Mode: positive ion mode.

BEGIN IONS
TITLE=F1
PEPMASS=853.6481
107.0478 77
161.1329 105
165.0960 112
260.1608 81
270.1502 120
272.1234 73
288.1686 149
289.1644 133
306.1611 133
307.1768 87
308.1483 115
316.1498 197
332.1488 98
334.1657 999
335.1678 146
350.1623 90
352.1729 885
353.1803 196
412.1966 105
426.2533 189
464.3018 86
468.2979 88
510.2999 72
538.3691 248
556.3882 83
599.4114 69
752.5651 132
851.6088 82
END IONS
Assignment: Low-mass fragments fit 161.1329 C12H17+. tR 9.3 min.

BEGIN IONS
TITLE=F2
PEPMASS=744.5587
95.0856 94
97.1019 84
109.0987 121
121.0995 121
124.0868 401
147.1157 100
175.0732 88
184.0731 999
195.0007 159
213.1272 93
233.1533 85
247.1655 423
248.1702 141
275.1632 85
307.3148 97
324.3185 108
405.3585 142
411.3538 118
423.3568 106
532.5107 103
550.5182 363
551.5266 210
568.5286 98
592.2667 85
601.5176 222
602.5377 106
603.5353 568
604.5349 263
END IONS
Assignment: Low-mass fragments fit 124.0868 C6H10N3+, 97.1019 C7H13+, 95.0856 C7H11+. tR 8.7 min.

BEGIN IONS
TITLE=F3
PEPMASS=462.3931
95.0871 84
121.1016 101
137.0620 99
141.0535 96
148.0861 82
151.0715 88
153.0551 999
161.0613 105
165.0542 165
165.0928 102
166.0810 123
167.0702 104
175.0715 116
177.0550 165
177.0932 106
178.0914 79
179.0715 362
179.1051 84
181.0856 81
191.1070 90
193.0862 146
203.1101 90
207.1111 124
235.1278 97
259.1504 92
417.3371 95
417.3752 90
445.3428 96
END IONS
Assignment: Best ion formula, uncertain: C29H52NO3+. tR 9.0 min.
Ranked candidates for C29H48O3 [M+NH4]+: CC(=O)Oc1cc(C)c2c(c1)CCC(C)(CCCC(C)CCCC(C)CCCC(C)C)O2, p=0.09 | Cc1c(C)c2c(c(C=O)c1O)CCC(C)(CCCC(C)CCCC(C)CCCC(C)C)O2, p=0.05 | Cc1c(C)c2c(c(C)c1O)C(=O)CC(C)(CCCC(C)CCCC(C)CCCC(C)C)O2, p=0.05 | CC(=CC(=O)c1c(C)c(O)c(C)c(C)c1O)CCCC(C)CCCC(C)CCCC(C)C, p=0.04 | Cc1c(O)c(C=O)c(C)c2c1CCC(C)(CCCC(C)CCCC(C)CCCC(C)C)O2, p=0.03 | none of these, p=0.74
Fragment ions: 121.1016: C9H13+ | 141.0535: C7H9O3+ | 153.0551: C8H9O3+ | 165.0542: C9H9O3+ | 167.0702: C9H11O3+ | 177.0550: C10H9O3+ | 181.0856: C10H13O3+ | 191.1070: C12H15O2+ | 193.0862: C11H13O3+ | 417.3371: C27H45O3+ (C2H7N lost)

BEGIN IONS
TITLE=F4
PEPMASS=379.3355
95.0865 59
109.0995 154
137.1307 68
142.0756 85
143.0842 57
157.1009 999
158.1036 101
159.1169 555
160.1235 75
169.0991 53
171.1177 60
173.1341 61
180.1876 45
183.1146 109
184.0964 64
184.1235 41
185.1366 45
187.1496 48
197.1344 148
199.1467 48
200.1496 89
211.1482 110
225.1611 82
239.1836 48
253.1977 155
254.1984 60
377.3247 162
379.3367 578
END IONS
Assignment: Best ion formula, uncertain: C28H43+. A better scan would help confirm this. tR 8.3 min.
Fragment ions: 157.1009: C12H13+ | 159.1169: C12H15+ | 171.1177: C13H15+ | 211.1482: C16H19+ | 379.3367: precursor

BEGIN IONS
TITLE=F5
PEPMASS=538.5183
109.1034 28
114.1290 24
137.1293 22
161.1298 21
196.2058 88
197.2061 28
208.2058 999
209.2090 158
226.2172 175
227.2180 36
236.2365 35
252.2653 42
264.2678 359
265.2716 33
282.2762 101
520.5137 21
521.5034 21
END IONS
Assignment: A weak lead: Cer 34:1;O2, C34H67NO3, [M+H]+. tR 9.9 min.
Fragment ions: 196.2058: C13H26N+ | 208.2058: C14H26N+ | 226.2172: C14H28NO+ | 264.2678: C18H34N+

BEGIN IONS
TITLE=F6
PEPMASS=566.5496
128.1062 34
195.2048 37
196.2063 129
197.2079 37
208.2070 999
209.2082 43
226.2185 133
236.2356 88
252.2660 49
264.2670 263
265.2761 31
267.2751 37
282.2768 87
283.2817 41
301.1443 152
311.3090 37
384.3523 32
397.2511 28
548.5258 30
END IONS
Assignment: Composition C36H72NO3+; not identified further. A better scan would help confirm this. tR 10.6 min.

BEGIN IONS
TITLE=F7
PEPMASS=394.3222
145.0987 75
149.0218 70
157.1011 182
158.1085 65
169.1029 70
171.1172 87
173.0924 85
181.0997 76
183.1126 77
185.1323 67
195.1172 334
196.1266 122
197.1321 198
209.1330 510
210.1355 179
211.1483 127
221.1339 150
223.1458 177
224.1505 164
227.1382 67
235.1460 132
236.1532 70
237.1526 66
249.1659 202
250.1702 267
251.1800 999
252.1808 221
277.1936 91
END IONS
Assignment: Low-mass fragments fit 171.1172 C13H15+, 157.1011 C12H13+. tR 8.9 min.

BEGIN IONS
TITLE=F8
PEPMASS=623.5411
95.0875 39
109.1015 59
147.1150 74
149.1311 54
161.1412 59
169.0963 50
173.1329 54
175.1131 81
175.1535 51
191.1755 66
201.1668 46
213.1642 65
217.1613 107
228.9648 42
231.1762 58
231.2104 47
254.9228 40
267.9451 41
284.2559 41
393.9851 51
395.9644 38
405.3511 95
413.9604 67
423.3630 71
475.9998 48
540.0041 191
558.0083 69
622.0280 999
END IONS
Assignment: Low-mass fragments fit 173.1329 C13H17+, 109.1015 C8H13+. tR 11.5 min.

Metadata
Organism: Atta texana
Instrument: maXis
Run details: extract: dichloromethane-methanol (2:1); method: C18 reversed phase LC, maXis Q-TOF, ESI positive; setting: trash location TB; material: ant trash material
Study: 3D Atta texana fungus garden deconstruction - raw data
Tags: Atta texana, Fungus-growing Atta texana
